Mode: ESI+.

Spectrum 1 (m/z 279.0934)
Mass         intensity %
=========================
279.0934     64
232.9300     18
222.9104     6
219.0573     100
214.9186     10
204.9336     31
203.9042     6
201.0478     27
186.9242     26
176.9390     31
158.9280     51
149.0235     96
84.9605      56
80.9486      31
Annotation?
The ion is C18H16OP+. Some main peaks are unassigned, so the spectrum may be mixed. Elutes at 11.3 min.

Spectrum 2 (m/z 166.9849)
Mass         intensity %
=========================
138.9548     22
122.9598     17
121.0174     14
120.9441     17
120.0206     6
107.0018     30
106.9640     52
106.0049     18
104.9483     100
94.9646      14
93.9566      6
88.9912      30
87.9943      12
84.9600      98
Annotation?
Likely inorganic or metal-containing ion. Estimated probability 0.80. Elutes at 11.1 min.

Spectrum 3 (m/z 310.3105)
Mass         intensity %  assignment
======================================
259.2177     16
149.1336     18           C11H17+
135.1175     22           C10H15+
121.1019     27           C9H13+
111.0811     46           C7H11O+
109.1021     21           C8H13+
107.0865     24           C8H11+
100.0765     17           C5H10NO+
97.1015      100          C7H13+
97.0655      16           C6H9O+
95.0863      63           C7H11+
93.0705      39           C7H9+
83.0863      59           C6H11+
81.0706      52           C6H9+
What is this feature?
Tentatively the lipid FA 20:1 amide (C20H39NO, [M+H]+). This scan alone may not settle the call. Estimated probability 0.64. Elutes at 11.2 min.

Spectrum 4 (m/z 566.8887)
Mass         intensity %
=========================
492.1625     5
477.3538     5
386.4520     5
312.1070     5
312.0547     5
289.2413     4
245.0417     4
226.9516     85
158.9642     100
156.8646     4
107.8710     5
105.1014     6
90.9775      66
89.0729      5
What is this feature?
Likely inorganic or metal-containing ion. Estimated probability 0.80. Elutes at 11.1 min.

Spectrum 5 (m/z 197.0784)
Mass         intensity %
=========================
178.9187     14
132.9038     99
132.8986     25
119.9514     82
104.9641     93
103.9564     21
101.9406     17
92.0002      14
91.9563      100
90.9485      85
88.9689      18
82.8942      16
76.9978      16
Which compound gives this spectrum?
Likely inorganic or metal-containing ion. This scan alone may not settle the call. Estimated probability 0.78. Elutes at 11.2 min.

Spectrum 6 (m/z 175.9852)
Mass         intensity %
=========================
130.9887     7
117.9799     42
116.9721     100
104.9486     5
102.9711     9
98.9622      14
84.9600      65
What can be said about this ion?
Likely inorganic or metal-containing ion. Estimated probability 0.80. Elutes at 11.1 min.

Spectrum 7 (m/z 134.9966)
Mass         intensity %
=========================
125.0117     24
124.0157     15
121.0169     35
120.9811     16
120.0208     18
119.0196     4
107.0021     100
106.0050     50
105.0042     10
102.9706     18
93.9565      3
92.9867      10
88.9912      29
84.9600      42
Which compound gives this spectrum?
Reads as calcium adduct ion (CaC2H7O4+). Estimated probability 0.91. Elutes at 11.2 min.

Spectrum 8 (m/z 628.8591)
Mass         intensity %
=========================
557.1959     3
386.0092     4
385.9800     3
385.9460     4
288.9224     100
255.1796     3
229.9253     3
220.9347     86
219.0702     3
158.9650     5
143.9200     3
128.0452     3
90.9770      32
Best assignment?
Likely inorganic or metal-containing ion. Estimated probability 0.80. Elutes at 11.2 min.

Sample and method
Acquired on: Thermo Fusion
Run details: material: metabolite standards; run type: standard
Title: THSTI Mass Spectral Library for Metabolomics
Keywords: metabolomics, standards
